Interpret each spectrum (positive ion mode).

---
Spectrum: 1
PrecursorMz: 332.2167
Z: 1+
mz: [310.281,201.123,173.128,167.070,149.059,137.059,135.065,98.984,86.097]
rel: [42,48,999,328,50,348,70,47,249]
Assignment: Likely formula C15H29N3O5 ([M+H]+, ion C15H30N3O5+). Confidence 0.83. RT 387 s.
Chance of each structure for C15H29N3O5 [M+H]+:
Thr-Val-Leu, CC(C)CC(NC(=O)C(NC(=O)C(N)C(C)O)C(C)C)C(=O)O: 0.16
Thr-Val-Ile, CCC(C)C(NC(=O)C(NC(=O)C(N)C(C)O)C(C)C)C(=O)O: 0.09
none of these: 0.75

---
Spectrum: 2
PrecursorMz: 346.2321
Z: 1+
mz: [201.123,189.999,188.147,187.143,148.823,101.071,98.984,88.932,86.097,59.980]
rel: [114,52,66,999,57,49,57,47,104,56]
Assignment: Tentatively Thr-Ile-Leu, CCC(C)C(NC(=O)C(N)C(C)O)C(=O)NC(CC(C)C)C(=O)O or a related isomer (C16H31N3O5, [M+H]+). Likely class: Polypeptides. Confidence 0.51. RT 360 s.
Chance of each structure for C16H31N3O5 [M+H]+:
Thr-Ile-Leu, CCC(C)C(NC(=O)C(N)C(C)O)C(=O)NC(CC(C)C)C(=O)O: 0.08
Thr-Ile-Ile, CCC(C)C(NC(=O)C(NC(=O)C(N)C(C)O)C(C)CC)C(=O)O: 0.05
Thr-Leu-Leu, CC(C)CC(NC(=O)C(CC(C)C)NC(=O)C(N)C(C)O)C(=O)O: 0.05
Thr-Leu-Ile, CCC(C)C(NC(=O)C(CC(C)C)NC(=O)C(N)C(C)O)C(=O)O: 0.04
none of these: 0.78

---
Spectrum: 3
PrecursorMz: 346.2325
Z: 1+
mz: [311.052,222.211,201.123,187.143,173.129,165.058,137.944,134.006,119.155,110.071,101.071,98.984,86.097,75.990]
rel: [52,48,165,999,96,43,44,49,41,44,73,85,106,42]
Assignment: Likely formula C16H31N3O5 ([M+H]+, ion C16H32N3O5+). Confidence 0.70. RT 386 s.
Chance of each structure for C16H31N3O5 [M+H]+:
Thr-Ile-Ile, CCC(C)C(NC(=O)C(NC(=O)C(N)C(C)O)C(C)CC)C(=O)O: 0.34
Thr-Leu-Ile, CCC(C)C(NC(=O)C(CC(C)C)NC(=O)C(N)C(C)O)C(=O)O: 0.15
Thr-Leu-Leu, CC(C)CC(NC(=O)C(CC(C)C)NC(=O)C(N)C(C)O)C(=O)O: 0.11
Thr-Ile-Leu, CCC(C)C(NC(=O)C(N)C(C)O)C(=O)NC(CC(C)C)C(=O)O: 0.08
none of these: 0.32

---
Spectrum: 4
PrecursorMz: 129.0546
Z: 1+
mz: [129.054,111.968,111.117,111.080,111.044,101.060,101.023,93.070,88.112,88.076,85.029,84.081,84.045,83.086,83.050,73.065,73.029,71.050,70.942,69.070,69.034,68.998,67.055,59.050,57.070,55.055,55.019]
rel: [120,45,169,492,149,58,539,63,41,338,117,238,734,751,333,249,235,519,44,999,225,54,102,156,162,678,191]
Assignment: Losses from the precursor: C2H4 to 101.023, CH2O2 to 83.050, C2H4O2 to 69.034, C2H2O3 to 55.055. Small ions: 84.045 C4H6NO+, 69.070 C5H9+, 55.055 C4H7+. No confident formula. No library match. RT 364 s.

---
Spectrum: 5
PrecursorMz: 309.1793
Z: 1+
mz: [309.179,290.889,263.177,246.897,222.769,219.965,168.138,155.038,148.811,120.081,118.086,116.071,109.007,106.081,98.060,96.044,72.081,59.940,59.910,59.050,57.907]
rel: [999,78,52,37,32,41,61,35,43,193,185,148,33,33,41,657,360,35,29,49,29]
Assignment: Ion formula probably C16H25N2O4+. Confidence 0.86. RT 297 s.

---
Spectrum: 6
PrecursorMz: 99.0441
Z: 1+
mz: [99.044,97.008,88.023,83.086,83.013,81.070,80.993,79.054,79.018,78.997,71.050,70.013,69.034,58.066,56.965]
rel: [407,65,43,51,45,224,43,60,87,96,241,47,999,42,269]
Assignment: Losses from the precursor: CO to 71.050, CH2O to 69.034. Ion formula probably C5H7O2+. Confidence 0.62. RT 337 s.

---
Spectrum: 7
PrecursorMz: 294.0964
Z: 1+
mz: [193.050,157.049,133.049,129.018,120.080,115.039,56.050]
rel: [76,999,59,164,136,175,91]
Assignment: Likely formula C14H15NO6 ([M+H]+, ion C14H16NO6+). Confidence 0.82. RT 304 s.

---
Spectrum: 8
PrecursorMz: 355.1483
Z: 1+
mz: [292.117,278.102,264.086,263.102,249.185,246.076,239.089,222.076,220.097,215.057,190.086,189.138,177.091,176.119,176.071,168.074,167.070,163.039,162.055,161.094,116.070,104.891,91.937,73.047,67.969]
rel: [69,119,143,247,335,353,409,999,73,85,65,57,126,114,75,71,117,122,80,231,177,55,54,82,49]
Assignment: Losses from the precursor: C3H9NO2 to 264.086. Small ions: 116.070 C5H10NO2+. No confident formula. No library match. RT 370 s.

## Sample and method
Organisms in the study include: Bacteria, Fungi
Instrument: Q Exactive Plus
Study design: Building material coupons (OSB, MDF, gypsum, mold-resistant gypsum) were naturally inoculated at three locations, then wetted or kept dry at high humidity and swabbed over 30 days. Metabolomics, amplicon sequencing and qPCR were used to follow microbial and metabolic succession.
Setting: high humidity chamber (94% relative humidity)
Material: building material coupon swab
Title: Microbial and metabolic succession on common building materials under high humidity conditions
Tags: metabolomics, built environment
